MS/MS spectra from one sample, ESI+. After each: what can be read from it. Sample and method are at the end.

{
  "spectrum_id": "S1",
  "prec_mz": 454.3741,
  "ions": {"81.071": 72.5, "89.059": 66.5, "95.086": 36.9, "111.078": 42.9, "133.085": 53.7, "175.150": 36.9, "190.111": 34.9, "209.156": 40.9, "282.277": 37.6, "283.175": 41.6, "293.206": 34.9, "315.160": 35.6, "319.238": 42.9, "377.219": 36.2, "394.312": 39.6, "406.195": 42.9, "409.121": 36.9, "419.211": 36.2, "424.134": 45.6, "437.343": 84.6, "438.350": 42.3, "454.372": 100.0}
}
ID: Ion formula C23H52NO7+; adduct and structure open. A better scan would help confirm this. Much of the strong signal is not assigned to this ion. tR 6.5 min.

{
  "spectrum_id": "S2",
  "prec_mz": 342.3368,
  "ions": {"91.063": 6.7, "109.098": 5.6, "157.083": 6.2, "163.076": 7.8, "189.003": 6.0, "240.728": 6.2, "254.145": 6.1, "277.234": 9.2, "280.287": 6.9, "294.315": [10.2, "C20H40N+"], "297.185": 7.8, "304.297": 6.8, "306.314": [12.7, "C21H40N+"], "307.308": 12.3, "307.333": 6.7, "308.316": 8.2, "324.325": [100.0, "C21H42NO+"], "325.144": 7.8, "325.266": 6.9, "325.291": 6.0, "325.327": 18.9, "342.337": [5.7, "C21H44NO2+ precursor"]}
}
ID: C21H44NO2+; most likely C21H43NO2 as [M+H]+. No structure assigned. Confidence 0.77. tR 6.6 min.

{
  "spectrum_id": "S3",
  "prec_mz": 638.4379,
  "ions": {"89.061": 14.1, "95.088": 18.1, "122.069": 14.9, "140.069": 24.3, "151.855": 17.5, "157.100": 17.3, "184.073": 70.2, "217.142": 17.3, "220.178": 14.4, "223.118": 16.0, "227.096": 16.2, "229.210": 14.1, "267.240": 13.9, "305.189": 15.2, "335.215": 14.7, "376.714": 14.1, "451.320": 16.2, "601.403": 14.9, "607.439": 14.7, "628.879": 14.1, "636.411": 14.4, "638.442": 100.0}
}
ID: Best ion formula, uncertain: C32H65NO9P+. A better scan would help confirm this. tR 6.6 min.

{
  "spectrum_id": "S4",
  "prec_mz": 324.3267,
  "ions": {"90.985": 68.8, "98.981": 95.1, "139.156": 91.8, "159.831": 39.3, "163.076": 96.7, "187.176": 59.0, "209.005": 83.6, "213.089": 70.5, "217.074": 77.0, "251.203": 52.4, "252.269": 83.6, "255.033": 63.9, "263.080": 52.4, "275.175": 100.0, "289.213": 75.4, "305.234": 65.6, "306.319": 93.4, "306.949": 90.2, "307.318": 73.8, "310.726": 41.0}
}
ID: Best ion formula, uncertain: C21H42NO+. Another ion of the same compound would help confirm this. Much of the strong signal is not assigned to this ion. tR 6.6 min.

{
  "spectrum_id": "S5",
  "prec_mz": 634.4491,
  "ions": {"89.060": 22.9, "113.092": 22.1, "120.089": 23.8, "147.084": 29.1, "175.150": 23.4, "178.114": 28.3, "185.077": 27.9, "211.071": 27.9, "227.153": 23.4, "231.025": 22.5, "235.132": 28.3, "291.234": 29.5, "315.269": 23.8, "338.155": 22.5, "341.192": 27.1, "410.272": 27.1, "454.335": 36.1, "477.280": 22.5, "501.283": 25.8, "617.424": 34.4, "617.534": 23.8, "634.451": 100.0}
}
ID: Best ion formula, uncertain: C33H64NO10+. A better scan would help confirm this. Much of the strong signal is not assigned to this ion. tR 6.7 min.

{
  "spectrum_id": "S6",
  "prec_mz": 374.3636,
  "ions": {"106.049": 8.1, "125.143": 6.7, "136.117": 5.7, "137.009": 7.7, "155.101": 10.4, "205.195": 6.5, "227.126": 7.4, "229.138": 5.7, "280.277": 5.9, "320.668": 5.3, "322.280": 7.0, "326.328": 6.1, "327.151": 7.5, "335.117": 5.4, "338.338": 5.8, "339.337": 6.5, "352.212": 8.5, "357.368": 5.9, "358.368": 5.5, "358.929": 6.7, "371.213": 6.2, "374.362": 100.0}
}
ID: Best ion formula, uncertain: C22H48NO3+. A better scan would help confirm this. tR 6.7 min.

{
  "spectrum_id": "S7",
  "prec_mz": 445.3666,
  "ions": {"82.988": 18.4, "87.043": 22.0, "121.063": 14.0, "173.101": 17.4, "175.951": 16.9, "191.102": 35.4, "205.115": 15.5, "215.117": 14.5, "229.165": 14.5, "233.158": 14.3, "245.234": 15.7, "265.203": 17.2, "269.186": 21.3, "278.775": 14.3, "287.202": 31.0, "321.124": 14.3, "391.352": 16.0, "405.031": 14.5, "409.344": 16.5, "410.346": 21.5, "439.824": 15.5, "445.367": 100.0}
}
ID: Best ion formula, uncertain: C29H49O3+. Much of the strong signal is not assigned to this ion. tR 6.7 min.

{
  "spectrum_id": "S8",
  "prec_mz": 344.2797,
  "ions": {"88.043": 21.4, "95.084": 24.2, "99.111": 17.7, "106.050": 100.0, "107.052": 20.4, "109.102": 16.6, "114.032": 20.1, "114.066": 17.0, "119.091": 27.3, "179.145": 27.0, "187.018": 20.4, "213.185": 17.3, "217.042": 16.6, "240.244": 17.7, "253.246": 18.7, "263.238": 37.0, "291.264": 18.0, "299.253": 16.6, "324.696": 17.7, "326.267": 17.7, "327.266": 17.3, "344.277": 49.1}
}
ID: Best ion formula, uncertain: C19H38NO4+. Much of the strong signal is not assigned to this ion. tR 6.7 min.

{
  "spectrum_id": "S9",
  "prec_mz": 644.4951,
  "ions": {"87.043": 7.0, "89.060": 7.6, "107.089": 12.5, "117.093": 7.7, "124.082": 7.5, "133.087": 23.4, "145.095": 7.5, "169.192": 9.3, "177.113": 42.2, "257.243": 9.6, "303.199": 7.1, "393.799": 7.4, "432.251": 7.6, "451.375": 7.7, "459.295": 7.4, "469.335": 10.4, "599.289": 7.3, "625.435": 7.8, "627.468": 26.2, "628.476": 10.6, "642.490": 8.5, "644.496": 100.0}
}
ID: Best ion formula, uncertain: C32H70NO11+. tR 6.8 min.

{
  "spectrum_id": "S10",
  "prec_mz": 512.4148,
  "ions": {"89.058": [14.7, "C4H9O2+"], "109.067": 6.3, "113.133": [7.9, "C8H17+"], "123.117": [6.5, "C9H15+"], "127.149": [7.6, "C9H19+"], "133.084": 43.1, "163.120": 6.3, "177.112": [24.7, "C8H17O4+"], "209.109": 6.4, "221.138": [25.0, "C10H21O5+"], "283.170": 6.4, "327.201": [20.4, "C14H31O8+"], "327.274": 6.9, "328.200": 7.4, "425.360": 6.9, "436.427": 8.4, "453.294": 7.0, "495.328": 6.4, "495.388": [100.0, "C26H55O8+"], "496.391": 35.2, "510.862": 7.2, "512.414": [69.3, "C26H58NO8+ precursor"]}
}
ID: [M+NH4]+ of C26H54O8; a weak lead is Dodecylheptaglycol, CCCCCCCCCCCCOCCOCCOCCOCCOCCOCCOCCO or something close to it. Confidence 0.51. tR 6.9 min.
Chance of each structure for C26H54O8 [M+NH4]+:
  Dodecylheptaglycol, CCCCCCCCCCCCOCCOCCOCCOCCOCCOCCOCCO, p=0.51
  other, p=0.49

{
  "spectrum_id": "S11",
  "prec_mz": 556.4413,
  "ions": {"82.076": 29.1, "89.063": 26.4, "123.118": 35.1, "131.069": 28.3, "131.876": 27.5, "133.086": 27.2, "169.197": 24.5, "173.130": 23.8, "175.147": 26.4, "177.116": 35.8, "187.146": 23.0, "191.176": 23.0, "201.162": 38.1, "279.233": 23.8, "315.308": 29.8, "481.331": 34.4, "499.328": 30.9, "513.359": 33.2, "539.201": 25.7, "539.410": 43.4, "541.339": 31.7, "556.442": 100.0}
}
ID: C28H62NO9+; most likely C28H58O9 as [M+NH4]+. No structure assigned. tR 6.9 min.

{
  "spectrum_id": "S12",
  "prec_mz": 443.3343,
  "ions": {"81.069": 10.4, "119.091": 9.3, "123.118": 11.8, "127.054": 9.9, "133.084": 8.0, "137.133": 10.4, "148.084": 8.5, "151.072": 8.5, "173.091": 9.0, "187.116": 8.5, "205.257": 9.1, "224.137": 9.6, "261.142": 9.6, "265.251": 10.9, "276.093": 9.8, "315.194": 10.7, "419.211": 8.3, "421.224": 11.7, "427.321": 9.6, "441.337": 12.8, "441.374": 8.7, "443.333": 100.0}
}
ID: Best ion formula, uncertain: C25H47O6+. A better scan would help confirm this. tR 6.9 min.

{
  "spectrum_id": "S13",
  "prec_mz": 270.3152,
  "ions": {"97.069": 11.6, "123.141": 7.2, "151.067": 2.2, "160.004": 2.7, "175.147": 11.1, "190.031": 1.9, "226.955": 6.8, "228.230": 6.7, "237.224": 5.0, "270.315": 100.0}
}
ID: Best ion formula, uncertain: C18H40N+. tR 6.9 min.

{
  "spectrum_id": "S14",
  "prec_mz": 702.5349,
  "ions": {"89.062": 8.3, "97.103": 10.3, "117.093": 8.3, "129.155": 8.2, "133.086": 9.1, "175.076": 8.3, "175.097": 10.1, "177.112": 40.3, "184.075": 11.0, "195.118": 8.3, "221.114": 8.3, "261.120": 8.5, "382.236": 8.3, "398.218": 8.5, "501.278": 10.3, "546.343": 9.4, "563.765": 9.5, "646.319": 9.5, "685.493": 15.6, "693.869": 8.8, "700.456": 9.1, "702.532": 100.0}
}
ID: Best ion formula, uncertain: C35H76NO12+. tR 7.0 min.

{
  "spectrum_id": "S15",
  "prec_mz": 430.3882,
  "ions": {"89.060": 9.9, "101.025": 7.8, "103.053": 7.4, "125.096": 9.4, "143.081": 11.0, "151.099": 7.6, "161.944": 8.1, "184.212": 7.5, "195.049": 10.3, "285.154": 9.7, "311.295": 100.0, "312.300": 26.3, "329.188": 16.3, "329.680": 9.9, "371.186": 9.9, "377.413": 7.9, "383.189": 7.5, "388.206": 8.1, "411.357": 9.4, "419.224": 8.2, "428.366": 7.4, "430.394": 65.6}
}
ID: Small ions: 89.060 C4H9O2+. Candidate ion formulas, none certain: C25H52NO4+ (score 0.26, explains 39%). tR 7.0 min.

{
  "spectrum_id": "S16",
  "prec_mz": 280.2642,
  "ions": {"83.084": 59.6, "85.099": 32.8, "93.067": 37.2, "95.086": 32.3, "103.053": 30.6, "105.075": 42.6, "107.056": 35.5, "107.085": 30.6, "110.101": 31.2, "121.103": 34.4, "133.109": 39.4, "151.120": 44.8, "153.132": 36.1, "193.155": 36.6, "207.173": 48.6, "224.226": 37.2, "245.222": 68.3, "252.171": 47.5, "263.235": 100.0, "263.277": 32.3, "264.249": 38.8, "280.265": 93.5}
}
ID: A weak lead: FA 18:2 amide, C18H33NO, [M+H]+. Much of the strong signal is not assigned to this ion. tR 7.0 min.

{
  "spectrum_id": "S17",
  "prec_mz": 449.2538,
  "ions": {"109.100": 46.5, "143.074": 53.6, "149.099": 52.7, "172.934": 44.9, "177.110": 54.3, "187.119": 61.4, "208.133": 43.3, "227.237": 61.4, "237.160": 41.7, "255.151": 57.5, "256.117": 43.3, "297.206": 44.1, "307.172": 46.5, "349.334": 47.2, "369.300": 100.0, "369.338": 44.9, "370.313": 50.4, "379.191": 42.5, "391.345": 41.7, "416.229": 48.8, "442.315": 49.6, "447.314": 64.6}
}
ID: Best ion formula, uncertain: C20H42NaO7S+. A better scan would help confirm this. Much of the strong signal is not assigned to this ion. tR 7.1 min.

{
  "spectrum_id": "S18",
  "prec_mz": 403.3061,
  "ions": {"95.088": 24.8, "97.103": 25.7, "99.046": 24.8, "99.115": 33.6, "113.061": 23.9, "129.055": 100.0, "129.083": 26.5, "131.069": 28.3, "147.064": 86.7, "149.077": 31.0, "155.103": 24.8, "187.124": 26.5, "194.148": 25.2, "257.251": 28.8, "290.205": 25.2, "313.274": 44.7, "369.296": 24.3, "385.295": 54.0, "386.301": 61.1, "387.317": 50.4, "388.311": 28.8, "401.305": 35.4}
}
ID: Best ion formula, uncertain: C22H43O6+. Much of the strong signal is not assigned to this ion. tR 7.1 min.

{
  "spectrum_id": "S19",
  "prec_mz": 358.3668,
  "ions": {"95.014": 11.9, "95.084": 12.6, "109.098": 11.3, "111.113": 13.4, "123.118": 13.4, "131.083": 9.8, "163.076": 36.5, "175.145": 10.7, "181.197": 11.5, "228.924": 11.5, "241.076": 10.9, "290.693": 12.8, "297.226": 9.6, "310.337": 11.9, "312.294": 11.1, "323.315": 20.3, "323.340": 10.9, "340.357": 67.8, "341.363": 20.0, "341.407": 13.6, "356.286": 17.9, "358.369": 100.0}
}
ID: Best ion formula, uncertain: C22H48NO2+. tR 7.1 min.

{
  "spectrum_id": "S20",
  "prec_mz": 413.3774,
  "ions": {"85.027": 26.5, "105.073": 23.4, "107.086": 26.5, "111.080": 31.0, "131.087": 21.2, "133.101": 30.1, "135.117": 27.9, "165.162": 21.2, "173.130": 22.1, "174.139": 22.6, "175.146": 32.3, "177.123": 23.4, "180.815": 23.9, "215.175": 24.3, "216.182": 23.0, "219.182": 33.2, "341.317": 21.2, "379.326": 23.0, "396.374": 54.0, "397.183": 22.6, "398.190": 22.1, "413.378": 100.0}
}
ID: Best ion formula, uncertain: C29H49O+. Much of the strong signal is not assigned to this ion. tR 7.1 min.

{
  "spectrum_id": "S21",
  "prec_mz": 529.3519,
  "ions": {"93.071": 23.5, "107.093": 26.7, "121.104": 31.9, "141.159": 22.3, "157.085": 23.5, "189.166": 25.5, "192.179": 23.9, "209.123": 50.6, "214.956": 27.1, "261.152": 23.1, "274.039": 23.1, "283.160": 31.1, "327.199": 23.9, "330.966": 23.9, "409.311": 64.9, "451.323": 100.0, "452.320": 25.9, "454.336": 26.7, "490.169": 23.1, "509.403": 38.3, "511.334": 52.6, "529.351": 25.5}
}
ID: Ion formula C32H49O6+; adduct and structure open. A better scan would help confirm this. Much of the strong signal is not assigned to this ion. tR 7.2 min.

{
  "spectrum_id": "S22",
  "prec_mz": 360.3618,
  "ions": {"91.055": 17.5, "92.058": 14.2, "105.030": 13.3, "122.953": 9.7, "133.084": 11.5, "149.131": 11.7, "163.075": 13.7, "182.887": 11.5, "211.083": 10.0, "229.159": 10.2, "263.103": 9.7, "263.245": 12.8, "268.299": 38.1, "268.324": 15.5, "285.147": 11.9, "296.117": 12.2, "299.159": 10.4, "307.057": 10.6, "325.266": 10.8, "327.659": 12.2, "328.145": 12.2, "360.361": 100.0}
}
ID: [M]+ of C25H46N; a weak lead is Cetalkonium, CCCCCCCCCCCCCCCC[N+](C)(C)Cc1ccccc1 or something close to it. Much of the strong signal is not assigned to this ion. tR 7.2 min.

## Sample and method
Source given for the study: Homo sapiens
MS platform: maXis
Preparation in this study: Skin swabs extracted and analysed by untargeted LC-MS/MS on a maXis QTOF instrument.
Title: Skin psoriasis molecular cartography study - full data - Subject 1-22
Keywords: Skin, Psoriasis
